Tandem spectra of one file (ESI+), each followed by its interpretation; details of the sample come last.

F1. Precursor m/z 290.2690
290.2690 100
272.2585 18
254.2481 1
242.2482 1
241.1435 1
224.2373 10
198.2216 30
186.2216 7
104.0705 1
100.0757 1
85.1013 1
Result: [M+H]+ of C16H35NO3; a weak lead is 2-(dodecylamino)-2-(hydroxymethyl)propane-1,3-diol, CCCCCCCCCCCCNC(CO)(CO)CO or something close to it. Class: Organonitrogen compounds. Elutes at 472 s.
Annotated peaks: 290.2690 C16H36NO3+ (precursor) | 272.2585 C16H34NO2+ (loss of H2O) | 254.2481 C16H32NO+ (loss of 2 H2O) | 224.2373 C15H30N+ (loss of CH6O3) | 198.2216 C13H28N+ (loss of C3H8O3) | 186.2216 C12H28N+
Structure candidates for C16H35NO3 [M+H]+, most likely first: 2-(dodecylamino)-2-(hydroxymethyl)propane-1,3-diol, CCCCCCCCCCCCNC(CO)(CO)CO, p=0.66 | something else, p=0.34

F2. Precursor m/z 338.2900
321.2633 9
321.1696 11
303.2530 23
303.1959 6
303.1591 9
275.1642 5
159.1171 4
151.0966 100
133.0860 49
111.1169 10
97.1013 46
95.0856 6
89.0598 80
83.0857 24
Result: [M+NH4]+ of C17H36O5; a weak lead is 2-[2-[2-(2-nonoxyethoxy)ethoxy]ethoxy]ethanol, CCCCCCCCCOCCOCCOCCOCCO or something close to it. Elutes at 477 s.
Annotated peaks: 321.2633 C17H37O5+ (loss of NH3) | 303.2530 C17H35O4+ (loss of H2O + NH3) | 159.1171 C12H15+ | 151.0966 C6H15O4+ | 111.1169 C8H15+ | 97.1013 C7H13+ | 95.0856 C7H11+ | 83.0857 C6H11+

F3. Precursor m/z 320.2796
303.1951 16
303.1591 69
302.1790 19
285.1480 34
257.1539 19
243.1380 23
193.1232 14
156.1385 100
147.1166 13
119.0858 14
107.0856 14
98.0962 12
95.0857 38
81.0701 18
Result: Ion formula probably C17H38NO4+. Elutes at 480 s.
Annotated peaks: 156.1385 C9H18NO+ | 147.1166 C11H15+ | 119.0858 C9H11+ | 107.0856 C8H11+ | 98.0962 C6H12N+ | 95.0857 C7H11+ | 81.0701 C6H9+

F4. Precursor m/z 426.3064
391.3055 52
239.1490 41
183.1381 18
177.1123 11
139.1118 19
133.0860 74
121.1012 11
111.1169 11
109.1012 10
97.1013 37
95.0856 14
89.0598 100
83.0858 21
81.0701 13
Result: Small ions: 139.1118 C9H15O+, 121.1012 C9H13+, 111.1169 C8H15+, 109.1012 C8H13+, 97.1013 C7H13+, 95.0856 C7H11+, 89.0598 C4H9O2+, 83.0858 C6H11+, 81.0701 C6H9+. Possible markers: 89.0598 (polyethylene glycol unit). No confident formula. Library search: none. Elutes at 485 s.

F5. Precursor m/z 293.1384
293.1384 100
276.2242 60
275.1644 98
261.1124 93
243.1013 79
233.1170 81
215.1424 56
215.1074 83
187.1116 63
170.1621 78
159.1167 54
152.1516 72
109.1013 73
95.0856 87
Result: Ion formula C16H21O5+; adduct and structure open. Elutes at 489 s.
Annotated peaks: 293.1384 C16H21O5+ (precursor) | 261.1124 C15H17O4+ (loss of CH4O) | 243.1013 C15H15O3+ (loss of CH6O2) | 233.1170 C14H17O3+ (loss of C2H4O2) | 215.1424 C15H19O+ (loss of CH2O4) | 215.1074 C14H15O2+ (loss of C2H6O3) | 187.1116 C13H15O+ | 159.1167 C12H15+ | 109.1013 C8H13+ | 95.0856 C7H11+

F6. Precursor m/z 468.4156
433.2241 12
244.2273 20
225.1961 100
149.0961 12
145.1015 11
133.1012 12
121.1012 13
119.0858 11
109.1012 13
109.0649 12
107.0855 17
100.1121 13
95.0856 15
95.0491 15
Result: Small ions: 149.0961 C10H13O+, 145.1015 C11H13+, 121.1012 C9H13+, 119.0858 C9H11+, 109.1012 C8H13+, 109.0649 C7H9O+, 107.0855 C8H11+, 100.1121 C6H14N+, 95.0856 C7H11+, 95.0491 C6H7O+. Ranked ion formulas (unconfirmed): C27H54N3O3+ 0.44. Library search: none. Elutes at 508 s.

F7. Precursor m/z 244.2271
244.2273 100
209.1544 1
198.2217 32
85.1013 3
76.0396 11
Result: [M+H]+ of C14H29NO2; a weak lead is 2-(dodecylamino)acetic acid, CCCCCCCCCCCCNCC(=O)O or something close to it. Class: Carboxylic acids and derivatives. Elutes at 508 s.
Annotated peaks: 244.2273 C14H30NO2+ (precursor) | 198.2217 C13H28N+ (loss of CH2O2) | 85.1013 C6H13+ | 76.0396 C2H6NO2+
Structure candidates for C14H29NO2 [M+H]+, most likely first: 2-(dodecylamino)acetic acid, CCCCCCCCCCCCNCC(=O)O, p=0.63 | something else, p=0.37

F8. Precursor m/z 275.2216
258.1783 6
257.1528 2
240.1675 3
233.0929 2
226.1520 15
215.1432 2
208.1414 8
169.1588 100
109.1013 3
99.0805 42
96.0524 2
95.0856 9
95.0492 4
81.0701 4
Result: Likely formula C15H30O4 ([M+H]+, ion C15H31O4+). Elutes at 509 s.
Annotated peaks: 169.1588 C11H21O+ | 99.0805 C6H11O+ | 95.0856 C7H11+ | 81.0701 C6H9+

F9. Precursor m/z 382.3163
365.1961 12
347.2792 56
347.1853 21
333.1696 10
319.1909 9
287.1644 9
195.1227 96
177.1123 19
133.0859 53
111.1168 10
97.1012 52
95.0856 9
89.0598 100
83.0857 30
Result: Likely formula C19H40O6 ([M+NH4]+, ion C19H44NO6+). Elutes at 510 s.
Annotated peaks: 347.2792 C19H39O5+ (loss of H2O + NH3) | 195.1227 C8H19O5+ | 177.1123 C8H17O4+ | 111.1168 C8H15+ | 97.1012 C7H13+ | 95.0856 C7H11+ | 89.0598 C4H9O2+ | 83.0857 C6H11+
Structure candidates for C19H40O6 [M+NH4]+, most likely first: CCCCCCCCCC(O)COCCOCCOCCOCCO, p=0.14 | OCCCCCCCCCCCOCCOCCOCCOCCO (in silico), p=0.04 | something else, p=0.82

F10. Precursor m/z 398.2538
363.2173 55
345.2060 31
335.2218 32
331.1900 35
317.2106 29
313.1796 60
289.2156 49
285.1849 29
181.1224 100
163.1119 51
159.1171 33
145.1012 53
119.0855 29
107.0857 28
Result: Ion formula probably C21H36NO6+. Elutes at 542 s.
Annotated peaks: 363.2173 C21H31O5+ (loss of H2O + NH3) | 345.2060 C21H29O4+ (loss of 2 H2O + NH3) | 335.2218 C20H31O4+ (loss of CH5NO2) | 331.1900 C20H27O4+ (loss of CH9NO2) | 317.2106 C20H29O3+ (loss of CH7NO3) | 313.1796 C20H25O3+ (loss of CH11NO3) | 289.2156 C19H29O2+ | 285.1849 C19H25O2+ | 181.1224 C11H17O2+ | 163.1119 C11H15O+ | 159.1171 C12H15+ | 145.1012 C11H13+ | 119.0855 C9H11+ | 107.0857 C8H11+

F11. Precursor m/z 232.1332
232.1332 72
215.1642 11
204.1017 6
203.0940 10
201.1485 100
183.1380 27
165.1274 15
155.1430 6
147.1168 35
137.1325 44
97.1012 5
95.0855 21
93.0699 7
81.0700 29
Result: Ion formula probably C14H18NO2+. Elutes at 564 s.

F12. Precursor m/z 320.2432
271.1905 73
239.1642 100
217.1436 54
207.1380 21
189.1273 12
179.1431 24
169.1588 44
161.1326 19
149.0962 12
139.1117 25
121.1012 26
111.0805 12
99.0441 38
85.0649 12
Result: Ion formula probably C16H34NO5+. Elutes at 600 s.
Annotated peaks: 271.1905 C15H27O4+ (loss of CH7NO) | 239.1642 C14H23O3+ (loss of C2H11NO2) | 217.1436 C11H21O4+ | 207.1380 C13H19O2+ | 189.1273 C13H17O+ | 169.1588 C11H21O+ | 161.1326 C12H17+ | 149.0962 C10H13O+ | 139.1117 C9H15O+ | 121.1012 C9H13+ | 111.0805 C7H11O+ | 99.0441 C5H7O2+ | 85.0649 C5H9O+

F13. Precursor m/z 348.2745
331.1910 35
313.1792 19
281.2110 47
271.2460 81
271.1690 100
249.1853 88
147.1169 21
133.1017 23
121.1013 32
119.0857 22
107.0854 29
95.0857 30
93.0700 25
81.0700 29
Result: Ion formula C18H38NO5+; adduct and structure open. Another ion of the same compound would help confirm this. Elutes at 601 s.
Annotated peaks: 281.2110 C17H29O3+ (loss of CH9NO2) | 249.1853 C16H25O2+ (loss of C2H13NO3) | 147.1169 C11H15+ | 121.1013 C9H13+ | 119.0857 C9H11+ | 107.0854 C8H11+ | 95.0857 C7H11+ | 93.0700 C7H9+ | 81.0700 C6H9+

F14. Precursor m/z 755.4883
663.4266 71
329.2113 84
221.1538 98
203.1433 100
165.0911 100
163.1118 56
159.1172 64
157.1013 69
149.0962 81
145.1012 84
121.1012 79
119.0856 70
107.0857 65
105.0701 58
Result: Ranked ion formulas (unconfirmed): C48H67O7+ 0.73. If right, neutral C48H66O7, [M+H]+. If C48H67O7+: main product ions: 663.4266 C41H59O7+, 329.2113 C21H29O3+, 221.1538 C14H21O2+, 203.1433 C14H19O+, 165.0911 C10H13O2+, 163.1118 C11H15O+, 159.1172 C12H15+, 157.1013 C12H13+, 149.0962 C10H13O+, 145.1012 C11H13+, 121.1012 C9H13+, 119.0856 C9H11+, 107.0857 C8H11+, 105.0701 C8H9+. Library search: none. Elutes at 609 s.

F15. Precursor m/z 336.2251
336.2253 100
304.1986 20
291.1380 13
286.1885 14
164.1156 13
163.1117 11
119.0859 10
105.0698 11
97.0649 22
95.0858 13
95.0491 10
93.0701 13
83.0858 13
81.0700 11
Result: Likely formula C20H30O4 ([M+H]+, ion C20H31O4+). What was isolated is the M+1 isotope of that ion. Elutes at 628 s.

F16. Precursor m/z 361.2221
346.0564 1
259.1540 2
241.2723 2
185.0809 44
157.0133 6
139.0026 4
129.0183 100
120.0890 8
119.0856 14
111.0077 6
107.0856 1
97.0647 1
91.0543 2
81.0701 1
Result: [M+H]+ of C18H32O7; best candidate, uncertain: Tributyl citrate, CCCCOC(=O)CC(O)(CC(=O)OCCCC)C(=O)OCCCC. Class: Carboxylic acids and derivatives. Elutes at 630 s.
Annotated peaks: 185.0809 C9H13O4+ | 157.0133 C6H5O5+ | 129.0183 C5H5O4+ | 119.0856 C9H11+ | 111.0077 C5H3O3+
Structure candidates for C18H32O7 [M+H]+, most likely first: Tributyl citrate, CCCCOC(=O)CC(O)(CC(=O)OCCCC)C(=O)OCCCC, p=0.58 | dibutyl 2-(1-butylperoxyethenyl)-2-hydroxybutanedioate, C=C(OOCCCC)C(O)(CC(=O)OCCCC)C(=O)OCCCC, p=0.12 | tris(2-methylpropyl) 2-hydroxypropane-1,2,3-tricarboxylate, CC(C)COC(=O)CC(O)(CC(=O)OCC(C)C)C(=O)OCC(C)C, p=0.09 | CCCCOC(=O)CC(O)(CC(=O)OCC(C)C)C(=O)OCCCC, p=0.04 | CCCCOC(=O)CC(O)(CC(=O)OCC(C)C)C(=O)OCC(C)C, p=0.04 | something else, p=0.13

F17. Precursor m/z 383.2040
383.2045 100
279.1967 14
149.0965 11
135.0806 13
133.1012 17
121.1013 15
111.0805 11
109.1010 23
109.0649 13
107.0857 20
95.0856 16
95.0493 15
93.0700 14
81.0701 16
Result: [M+Na]+ of C18H32O7; best candidate, uncertain: Tributyl citrate, CCCCOC(=O)CC(O)(CC(=O)OCCCC)C(=O)OCCCC. Another ion of the same compound would help confirm this. Elutes at 631 s.
Annotated peaks: 383.2045 C18H32NaO7+ (precursor) | 149.0965 C10H13O+ | 135.0806 C9H11O+ | 121.1013 C9H13+ | 111.0805 C7H11O+ | 109.1010 C8H13+ | 109.0649 C7H9O+ | 107.0857 C8H11+ | 95.0856 C7H11+ | 95.0493 C6H7O+ | 93.0700 C7H9+ | 81.0701 C6H9+

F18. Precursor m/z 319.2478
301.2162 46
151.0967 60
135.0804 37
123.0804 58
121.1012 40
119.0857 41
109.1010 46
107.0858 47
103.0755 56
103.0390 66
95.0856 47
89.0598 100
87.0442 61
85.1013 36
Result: Ion formula probably C17H35O5+. Another ion of the same compound would help confirm this. Elutes at 632 s.
Annotated peaks: 151.0967 C6H15O4+ | 135.0804 C9H11O+ | 123.0804 C8H11O+ | 121.1012 C9H13+ | 119.0857 C9H11+ | 109.1010 C8H13+ | 107.0858 C8H11+ | 103.0755 C5H11O2+ | 103.0390 C4H7O3+ | 95.0856 C7H11+ | 87.0442 C4H7O2+ | 85.1013 C6H13+

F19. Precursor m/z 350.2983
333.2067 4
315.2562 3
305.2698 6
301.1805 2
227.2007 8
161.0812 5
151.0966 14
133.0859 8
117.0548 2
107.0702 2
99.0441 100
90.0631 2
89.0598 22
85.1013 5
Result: Likely formula C19H40O5 ([M+H]+, ion C19H41O5+). Class: Organooxygen compounds. What was isolated is the M+1 isotope of that ion. Elutes at 634 s.

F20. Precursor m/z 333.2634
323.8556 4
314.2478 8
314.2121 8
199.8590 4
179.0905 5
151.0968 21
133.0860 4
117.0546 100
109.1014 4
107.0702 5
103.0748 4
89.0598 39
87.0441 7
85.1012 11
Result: Likely formula C18H36O5 ([M+H]+, ion C18H37O5+). Elutes at 652 s.
Annotated peaks: 179.0905 C7H15O5+ | 151.0968 C6H15O4+ | 117.0546 C5H9O3+ | 109.1014 C8H13+ | 107.0702 C4H11O3+ | 103.0748 C5H11O2+ | 87.0441 C4H7O2+ | 85.1012 C6H13+

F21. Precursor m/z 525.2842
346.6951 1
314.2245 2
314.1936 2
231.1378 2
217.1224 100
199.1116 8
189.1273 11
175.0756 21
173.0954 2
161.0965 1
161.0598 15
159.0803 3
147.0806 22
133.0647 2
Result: Ranked ion formulas (unconfirmed): C31H41O7+ 0.85; C23H45N2O9S+ 0.14. If C31H41O7+: peaks explained: 217.1224 C14H17O2+, 199.1116 C14H15O+, 189.1273 C13H17O+, 175.0756 C11H11O2+, 161.0598 C10H9O2+, 147.0806 C10H11O+. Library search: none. Elutes at 653 s.

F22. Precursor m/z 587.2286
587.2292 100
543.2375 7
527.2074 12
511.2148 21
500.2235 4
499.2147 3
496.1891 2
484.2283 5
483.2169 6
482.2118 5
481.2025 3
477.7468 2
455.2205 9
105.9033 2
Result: Likely formula C35H30N4O5 ([M+H]+, ion C35H31N4O5+). Elutes at 675 s.

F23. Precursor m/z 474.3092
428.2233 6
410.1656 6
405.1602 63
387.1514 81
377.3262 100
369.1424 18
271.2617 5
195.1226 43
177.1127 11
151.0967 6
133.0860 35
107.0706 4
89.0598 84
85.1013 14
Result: [M+NH4]+ of C21H44O8S; a weak lead is CCCCCCCCCCCCCOCCOCCOCCOCCOS(=O)(=O)O or something close to it. Class: Organic sulfuric acids and derivatives. Elutes at 780 s.
Annotated peaks: 377.3262 C21H45O5+ (loss of H3NO3S) | 195.1226 C8H19O5+ | 177.1127 C8H17O4+ | 151.0967 C6H15O4+ | 107.0706 C4H11O3+ | 89.0598 C4H9O2+ | 85.1013 C6H13+
Structure candidates for C21H44O8S [M+NH4]+, most likely first: CCCCCCCCCCCCCOCCOCCOCCOCCOS(=O)(=O)O, p=0.59 | something else, p=0.41

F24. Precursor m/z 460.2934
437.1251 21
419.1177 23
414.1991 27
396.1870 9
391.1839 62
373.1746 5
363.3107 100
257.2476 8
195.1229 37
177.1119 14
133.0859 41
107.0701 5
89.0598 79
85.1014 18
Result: Likely CCCCCCCCCCCCOCCOCCOCCOCCOS(=O)(=O)O or a close isomer (C20H42O8S, [M+NH4]+). Class: Organic sulfuric acids and derivatives. A better scan would help confirm this. Elutes at 781 s.
Annotated peaks: 363.3107 C20H43O5+ (loss of H3NO3S) | 257.2476 C16H33O2+ | 195.1229 C8H19O5+ | 177.1119 C8H17O4+ | 107.0701 C4H11O3+ | 89.0598 C4H9O2+ | 85.1014 C6H13+
Structure candidates for C20H42O8S [M+NH4]+, most likely first: CCCCCCCCCCCCOCCOCCOCCOCCOS(=O)(=O)O, p=0.71 | something else, p=0.29

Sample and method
Source given for the study: Ocean Environmental Samples
Mass spectrometer: Q Exactive
Study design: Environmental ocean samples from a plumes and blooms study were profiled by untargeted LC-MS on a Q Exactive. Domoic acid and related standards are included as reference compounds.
Run details: method: Q Exactive LC-MS
Dataset: 220420 PlumesBlooms EnvMetabOrbi
